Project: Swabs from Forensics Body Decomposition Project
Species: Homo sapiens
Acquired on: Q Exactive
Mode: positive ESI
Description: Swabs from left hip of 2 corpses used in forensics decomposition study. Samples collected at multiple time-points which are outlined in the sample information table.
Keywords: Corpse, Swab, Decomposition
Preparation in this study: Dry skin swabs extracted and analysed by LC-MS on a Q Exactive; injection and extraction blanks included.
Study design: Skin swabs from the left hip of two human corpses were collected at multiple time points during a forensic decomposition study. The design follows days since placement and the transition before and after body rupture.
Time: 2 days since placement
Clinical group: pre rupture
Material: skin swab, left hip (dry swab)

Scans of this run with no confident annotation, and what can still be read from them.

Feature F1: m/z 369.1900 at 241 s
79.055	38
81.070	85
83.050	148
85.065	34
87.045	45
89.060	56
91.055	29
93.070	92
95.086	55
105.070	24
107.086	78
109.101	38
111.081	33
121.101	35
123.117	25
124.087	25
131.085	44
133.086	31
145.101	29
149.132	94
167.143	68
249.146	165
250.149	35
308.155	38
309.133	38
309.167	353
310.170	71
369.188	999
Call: Likely formula C17H30O7 ([M+Na]+, ion C17H30NaO7+). This scan alone may not settle the call.
Annotated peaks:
  79.055: C6H7+
  81.070: C6H9+
  83.050: C5H7O+
  85.065: C5H9O+
  87.045: C4H7O2+
  89.060: C4H9O2+
  91.055: C7H7+
  93.070: C7H9+
  95.086: C7H11+
  105.070: C8H9+
  107.086: C8H11+
  109.101: C8H13+
  111.081: C7H11O+
  121.101: C9H13+
  123.117: C9H15+
  131.085: C10H11+
  145.101: C11H13+
  149.132: C11H17+
  167.143: C11H19O+
  249.146: C13H22NaO3+
  309.133: C14H22NaO6+
  309.167: C15H26NaO5+
  369.188: precursor

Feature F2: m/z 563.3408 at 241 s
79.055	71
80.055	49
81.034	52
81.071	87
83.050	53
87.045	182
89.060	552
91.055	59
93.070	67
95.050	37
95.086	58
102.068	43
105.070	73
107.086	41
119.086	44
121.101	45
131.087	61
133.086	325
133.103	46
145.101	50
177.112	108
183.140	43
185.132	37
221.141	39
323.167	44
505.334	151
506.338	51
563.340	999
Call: Fragments with one fitting formula: 145.101 C11H13+, 121.101 C9H13+, 119.086 C9H11+, 107.086 C8H11+, 105.070 C8H9+, 95.086 C7H11+, 93.070 C7H9+, 91.055 C7H7+, 89.060 C4H9O2+, 87.045 C4H7O2+, 81.071 C6H9+, 81.034 C5H5O+, 79.055 C6H7+. Formula: undetermined. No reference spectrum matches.

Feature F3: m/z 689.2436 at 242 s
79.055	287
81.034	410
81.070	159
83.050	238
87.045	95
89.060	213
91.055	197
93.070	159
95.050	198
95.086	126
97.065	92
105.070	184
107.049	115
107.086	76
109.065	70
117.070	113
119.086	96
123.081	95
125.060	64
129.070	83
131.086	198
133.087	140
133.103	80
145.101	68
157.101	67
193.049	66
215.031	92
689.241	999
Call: Fragments with one fitting formula: 157.101 C12H13+, 145.101 C11H13+, 131.086 C10H11+, 129.070 C10H9+, 119.086 C9H11+, 117.070 C9H9+, 107.086 C8H11+, 105.070 C8H9+, 95.086 C7H11+, 93.070 C7H9+, 91.055 C7H7+, 89.060 C4H9O2+, 87.045 C4H7O2+, 81.070 C6H9+, 81.034 C5H5O+, 79.055 C6H7+. Ranked ion formulas (unconfirmed): C34H41O15+, score 0.45; C38H38N2NaO9+, score 0.17. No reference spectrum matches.

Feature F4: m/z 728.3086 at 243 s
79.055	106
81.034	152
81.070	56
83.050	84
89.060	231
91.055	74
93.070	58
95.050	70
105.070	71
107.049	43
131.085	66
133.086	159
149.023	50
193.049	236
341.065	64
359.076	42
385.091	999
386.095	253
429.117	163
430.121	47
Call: Likely formula C34H46O16 ([M+NH4]+, ion C34H50NO16+).
Possible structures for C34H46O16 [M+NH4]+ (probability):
  0.10 O=C(OCCOCCOCCOCCO)c1ccc(C(=O)OCCOC(=O)c2ccc(C(=O)OCCOCCOCCOCCO)cc2)cc1 (in silico)
  0.03 O=C(OCCOCCOCCOCCO)c1cccc(C(=O)OCCOC(=O)c2cccc(C(=O)OCCOCCOCCOCCO)c2)c1 (in silico)
  0.87 other
Annotated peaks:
  79.055: C6H7+
  81.034: C5H5O+
  81.070: C6H9+
  83.050: C5H7O+
  89.060: C4H9O2+
  91.055: C7H7+
  93.070: C7H9+
  95.050: C6H7O+
  105.070: C8H9+
  107.049: C7H7O+
  131.085: C10H11+
  149.023: C8H5O3+
  193.049: C10H9O4+
  341.065: C18H13O7+
  359.076: C18H15O8+
  385.091: C20H17O8+

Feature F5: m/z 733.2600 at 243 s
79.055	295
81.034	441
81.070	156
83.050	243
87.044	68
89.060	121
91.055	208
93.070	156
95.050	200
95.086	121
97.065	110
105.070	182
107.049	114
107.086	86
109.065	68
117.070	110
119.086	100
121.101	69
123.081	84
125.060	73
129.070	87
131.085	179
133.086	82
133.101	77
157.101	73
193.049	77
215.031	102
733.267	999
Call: Fragments with one fitting formula: 157.101 C12H13+, 131.085 C10H11+, 129.070 C10H9+, 121.101 C9H13+, 119.086 C9H11+, 117.070 C9H9+, 107.086 C8H11+, 105.070 C8H9+, 95.086 C7H11+, 93.070 C7H9+, 91.055 C7H7+, 89.060 C4H9O2+, 87.044 C4H7O2+, 81.070 C6H9+, 79.055 C6H7+. Formula: undetermined. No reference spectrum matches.

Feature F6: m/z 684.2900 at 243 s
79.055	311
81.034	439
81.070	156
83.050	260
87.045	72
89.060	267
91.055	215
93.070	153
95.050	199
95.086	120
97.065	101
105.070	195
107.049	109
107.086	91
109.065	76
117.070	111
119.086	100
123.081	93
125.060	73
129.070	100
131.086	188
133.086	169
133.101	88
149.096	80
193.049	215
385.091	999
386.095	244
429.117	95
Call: Fragments with one fitting formula: 131.086 C10H11+, 129.070 C10H9+, 119.086 C9H11+, 117.070 C9H9+, 107.086 C8H11+, 105.070 C8H9+, 95.086 C7H11+, 93.070 C7H9+, 91.055 C7H7+, 89.060 C4H9O2+, 87.045 C4H7O2+, 81.070 C6H9+, 81.034 C5H5O+, 79.055 C6H7+. Formula: undetermined. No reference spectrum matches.

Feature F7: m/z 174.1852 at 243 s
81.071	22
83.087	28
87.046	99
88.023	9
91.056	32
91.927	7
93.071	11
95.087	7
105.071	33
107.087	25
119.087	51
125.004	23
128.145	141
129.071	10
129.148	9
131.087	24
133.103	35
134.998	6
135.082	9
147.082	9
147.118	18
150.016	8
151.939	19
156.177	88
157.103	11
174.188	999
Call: Formula: undetermined. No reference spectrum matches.

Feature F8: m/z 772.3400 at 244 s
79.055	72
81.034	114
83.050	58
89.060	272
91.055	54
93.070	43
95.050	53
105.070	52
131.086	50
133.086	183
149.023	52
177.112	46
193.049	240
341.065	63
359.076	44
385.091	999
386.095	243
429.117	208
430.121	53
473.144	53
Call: Ion formula probably C36H54NO17+.
Possible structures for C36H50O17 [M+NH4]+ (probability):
  0.10 O=C(OCCOCCOCCOCCO)c1ccc(C(=O)OCCOCCOC(=O)c2ccc(C(=O)OCCOCCOCCOCCO)cc2)cc1 (in silico)
  0.90 other
Annotated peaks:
  79.055: C6H7+
  81.034: C5H5O+
  83.050: C5H7O+
  89.060: C4H9O2+
  91.055: C7H7+
  93.070: C7H9+
  95.050: C6H7O+
  105.070: C8H9+
  131.086: C10H11+
  149.023: C8H5O3+
  193.049: C10H9O4+
  341.065: C18H13O7+
  359.076: C18H15O8+
  385.091: C20H17O8+

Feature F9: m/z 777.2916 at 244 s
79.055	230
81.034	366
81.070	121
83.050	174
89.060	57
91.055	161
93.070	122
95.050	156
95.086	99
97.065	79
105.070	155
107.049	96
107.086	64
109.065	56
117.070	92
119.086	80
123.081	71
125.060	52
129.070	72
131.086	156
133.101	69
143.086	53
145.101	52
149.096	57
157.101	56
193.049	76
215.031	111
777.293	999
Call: Fragments with one fitting formula: 157.101 C12H13+, 145.101 C11H13+, 143.086 C11H11+, 131.086 C10H11+, 129.070 C10H9+, 119.086 C9H11+, 117.070 C9H9+, 107.086 C8H11+, 105.070 C8H9+, 95.086 C7H11+, 93.070 C7H9+, 91.055 C7H7+, 89.060 C4H9O2+, 81.070 C6H9+, 81.034 C5H5O+, 79.055 C6H7+. Formula: undetermined. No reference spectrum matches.

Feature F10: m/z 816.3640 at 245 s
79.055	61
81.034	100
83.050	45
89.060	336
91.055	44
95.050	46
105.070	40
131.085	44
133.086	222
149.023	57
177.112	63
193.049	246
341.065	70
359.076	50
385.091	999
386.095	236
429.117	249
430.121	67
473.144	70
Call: Likely formula C38H54O18 ([M+NH4]+, ion C38H58NO18+).
Annotated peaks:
  79.055: C6H7+
  81.034: C5H5O+
  83.050: C5H7O+
  89.060: C4H9O2+
  91.055: C7H7+
  95.050: C6H7O+
  105.070: C8H9+
  131.085: C10H11+
  149.023: C8H5O3+
  193.049: C10H9O4+
  341.065: C18H13O7+
  359.076: C18H15O8+
  385.091: C20H17O8+
  429.117: C22H21O9+

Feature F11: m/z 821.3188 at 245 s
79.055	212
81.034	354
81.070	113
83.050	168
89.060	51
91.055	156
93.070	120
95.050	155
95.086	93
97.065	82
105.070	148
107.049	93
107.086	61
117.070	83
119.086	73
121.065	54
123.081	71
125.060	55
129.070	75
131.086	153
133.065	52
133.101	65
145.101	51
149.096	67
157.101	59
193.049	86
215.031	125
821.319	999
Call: Likely formula C38H54O18 ([M+Na]+, ion C38H54NaO18+). This ion alone may not settle the call.
Annotated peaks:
  79.055: C6H7+
  81.034: C5H5O+
  81.070: C6H9+
  83.050: C5H7O+
  89.060: C4H9O2+
  91.055: C7H7+
  93.070: C7H9+
  95.050: C6H7O+
  95.086: C7H11+
  97.065: C6H9O+
  105.070: C8H9+
  107.049: C7H7O+
  107.086: C8H11+
  117.070: C9H9+
  119.086: C9H11+
  121.065: C8H9O+
  123.081: C8H11O+
  125.060: C7H9O2+
  129.070: C10H9+
  131.086: C10H11+
  133.065: C9H9O+
  145.101: C11H13+
  149.096: C10H13O+
  157.101: C12H13+
  193.049: C10H9O4+
  215.031: C10H8NaO4+
  821.319: precursor

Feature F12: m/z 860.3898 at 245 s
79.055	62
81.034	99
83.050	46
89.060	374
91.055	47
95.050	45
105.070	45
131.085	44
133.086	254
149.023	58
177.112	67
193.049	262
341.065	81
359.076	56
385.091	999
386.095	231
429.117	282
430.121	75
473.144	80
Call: Likely formula C40H58O19 ([M+NH4]+, ion C40H62NO19+).
Annotated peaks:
  79.055: C6H7+
  81.034: C5H5O+
  83.050: C5H7O+
  89.060: C4H9O2+
  91.055: C7H7+
  95.050: C6H7O+
  105.070: C8H9+
  131.085: C10H11+
  149.023: C8H5O3+
  193.049: C10H9O4+
  341.065: C18H13O7+
  359.076: C18H15O8+
  385.091: C20H17O8+
  429.117: C22H21O9+
  473.144: C24H25O10+

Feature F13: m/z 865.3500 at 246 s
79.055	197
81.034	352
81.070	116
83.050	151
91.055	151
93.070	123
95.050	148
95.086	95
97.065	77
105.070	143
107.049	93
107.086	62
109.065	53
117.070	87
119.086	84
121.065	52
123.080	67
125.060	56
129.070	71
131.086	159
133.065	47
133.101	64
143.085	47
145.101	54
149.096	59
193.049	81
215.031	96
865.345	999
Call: Likely formula C40H58O19 ([M+Na]+, ion C40H58NaO19+). This ion alone may not settle the call.
Annotated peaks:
  79.055: C6H7+
  81.034: C5H5O+
  81.070: C6H9+
  83.050: C5H7O+
  91.055: C7H7+
  93.070: C7H9+
  95.050: C6H7O+
  95.086: C7H11+
  97.065: C6H9O+
  105.070: C8H9+
  107.049: C7H7O+
  107.086: C8H11+
  109.065: C7H9O+
  117.070: C9H9+
  119.086: C9H11+
  121.065: C8H9O+
  123.080: C8H11O+
  125.060: C7H9O2+
  129.070: C10H9+
  131.086: C10H11+
  133.065: C9H9O+
  143.085: C11H11+
  145.101: C11H13+
  149.096: C10H13O+
  193.049: C10H9O4+
  215.031: C10H8NaO4+
  865.345: precursor

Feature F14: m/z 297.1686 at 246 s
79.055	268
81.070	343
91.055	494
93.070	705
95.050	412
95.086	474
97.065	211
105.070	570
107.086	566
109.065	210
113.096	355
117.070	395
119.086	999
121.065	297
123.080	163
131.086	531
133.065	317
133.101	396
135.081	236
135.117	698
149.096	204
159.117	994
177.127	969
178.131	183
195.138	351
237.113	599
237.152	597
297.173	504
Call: Losses from the precursor: C6H10O5 to 135.117. Ranked ion formulas (unconfirmed): C16H25O5+, score 0.53. Assuming C16H25O5+: fragments: 237.113 C13H17O4+, 195.138 C12H19O2+, 177.127 C12H17O+, 159.117 C12H15+, 149.096 C10H13O+, 135.117 C10H15+, 135.081 C9H11O+, 133.065 C9H9O+, 131.086 C10H11+, 123.080 C8H11O+, 121.065 C8H9O+, 119.086 C9H11+, 117.070 C9H9+, 113.096 C7H13O+, 109.065 C7H9O+, 107.086 C8H11+, 105.070 C8H9+, 97.065 C6H9O+, 95.086 C7H11+, 95.050 C6H7O+, 93.070 C7H9+, 91.055 C7H7+, 81.070 C6H9+, 79.055 C6H7+. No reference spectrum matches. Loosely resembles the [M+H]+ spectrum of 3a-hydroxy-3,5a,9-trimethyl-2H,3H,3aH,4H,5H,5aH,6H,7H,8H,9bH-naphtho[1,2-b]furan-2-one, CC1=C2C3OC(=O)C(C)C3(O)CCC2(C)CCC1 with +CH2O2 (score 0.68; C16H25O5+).

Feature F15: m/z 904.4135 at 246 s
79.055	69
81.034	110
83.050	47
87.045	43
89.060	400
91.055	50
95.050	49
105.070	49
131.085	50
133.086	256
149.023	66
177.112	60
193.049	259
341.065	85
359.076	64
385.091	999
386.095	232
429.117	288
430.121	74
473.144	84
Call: Ion formula probably C42H66NO20+.
Annotated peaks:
  79.055: C6H7+
  81.034: C5H5O+
  83.050: C5H7O+
  87.045: C4H7O2+
  89.060: C4H9O2+
  91.055: C7H7+
  95.050: C6H7O+
  105.070: C8H9+
  131.085: C10H11+
  149.023: C8H5O3+
  193.049: C10H9O4+
  341.065: C18H13O7+
  359.076: C18H15O8+
  385.091: C20H17O8+
  429.117: C22H21O9+
  473.144: C24H25O10+

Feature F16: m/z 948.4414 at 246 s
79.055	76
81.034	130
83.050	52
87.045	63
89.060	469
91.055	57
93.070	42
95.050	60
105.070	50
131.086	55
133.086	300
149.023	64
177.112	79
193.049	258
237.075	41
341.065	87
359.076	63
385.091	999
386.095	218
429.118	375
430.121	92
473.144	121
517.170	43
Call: Fragments with one fitting formula: 131.086 C10H11+, 105.070 C8H9+, 91.055 C7H7+, 89.060 C4H9O2+, 87.045 C4H7O2+, 81.034 C5H5O+, 79.055 C6H7+. Formula: undetermined. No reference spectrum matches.

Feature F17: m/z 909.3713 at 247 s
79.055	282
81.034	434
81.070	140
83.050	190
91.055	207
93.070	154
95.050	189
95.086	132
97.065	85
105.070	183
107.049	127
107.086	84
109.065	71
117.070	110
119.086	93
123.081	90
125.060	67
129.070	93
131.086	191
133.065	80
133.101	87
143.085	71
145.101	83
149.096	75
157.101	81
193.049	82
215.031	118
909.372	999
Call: Fragments with one fitting formula: 157.101 C12H13+, 145.101 C11H13+, 143.085 C11H11+, 131.086 C10H11+, 129.070 C10H9+, 119.086 C9H11+, 117.070 C9H9+, 107.086 C8H11+, 105.070 C8H9+, 95.086 C7H11+, 93.070 C7H9+, 91.055 C7H7+, 81.070 C6H9+, 81.034 C5H5O+, 79.055 C6H7+. Formula: undetermined. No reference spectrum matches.

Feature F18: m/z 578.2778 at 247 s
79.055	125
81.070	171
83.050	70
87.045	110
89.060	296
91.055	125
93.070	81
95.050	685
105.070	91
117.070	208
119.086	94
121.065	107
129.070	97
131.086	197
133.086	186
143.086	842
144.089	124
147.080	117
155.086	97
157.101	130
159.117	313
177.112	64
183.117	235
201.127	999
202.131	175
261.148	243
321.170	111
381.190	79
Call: Likely formula C26H40O13 ([M+NH4]+, ion C26H44NO13+).
Annotated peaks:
  79.055: C6H7+
  81.070: C6H9+
  83.050: C5H7O+
  87.045: C4H7O2+
  89.060: C4H9O2+
  91.055: C7H7+
  93.070: C7H9+
  95.050: C6H7O+
  105.070: C8H9+
  117.070: C9H9+
  119.086: C9H11+
  121.065: C8H9O+
  129.070: C10H9+
  131.086: C10H11+
  143.086: C11H11+
  147.080: C10H11O+
  155.086: C12H11+
  157.101: C12H13+
  159.117: C12H15+
  183.117: C14H15+
  201.127: C14H17O+
  261.148: C16H21O3+
  321.170: C18H25O5+
  381.190: C20H29O7+

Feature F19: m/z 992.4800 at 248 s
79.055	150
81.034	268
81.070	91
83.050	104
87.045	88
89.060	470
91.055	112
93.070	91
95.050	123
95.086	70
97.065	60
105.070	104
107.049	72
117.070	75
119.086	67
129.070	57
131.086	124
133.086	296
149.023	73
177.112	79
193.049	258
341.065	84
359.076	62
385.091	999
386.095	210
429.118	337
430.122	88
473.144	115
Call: Fragments with one fitting formula: 131.086 C10H11+, 129.070 C10H9+, 119.086 C9H11+, 117.070 C9H9+, 105.070 C8H9+, 95.086 C7H11+, 93.070 C7H9+, 91.055 C7H7+, 89.060 C4H9O2+, 87.045 C4H7O2+, 83.050 C5H7O+, 81.070 C6H9+, 81.034 C5H5O+, 79.055 C6H7+. Formula: undetermined. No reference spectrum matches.
